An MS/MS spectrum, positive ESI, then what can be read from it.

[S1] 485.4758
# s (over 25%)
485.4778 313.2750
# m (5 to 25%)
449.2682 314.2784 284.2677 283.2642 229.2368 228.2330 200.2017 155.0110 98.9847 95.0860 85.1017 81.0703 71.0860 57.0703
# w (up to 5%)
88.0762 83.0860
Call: Ion formula C30H62NO3+; adduct and structure open. What was isolated is the M+1 isotope of that ion. (p = 0.94) The spectrum may be mixed. RT 677 s. Collision energy 35.

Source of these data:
Organism: Vibrio cholerae
MS platform: Thermo Fusion Orbitrap
Method: rp pos
Strain: N16961 background
Material: bacterial cells
Study: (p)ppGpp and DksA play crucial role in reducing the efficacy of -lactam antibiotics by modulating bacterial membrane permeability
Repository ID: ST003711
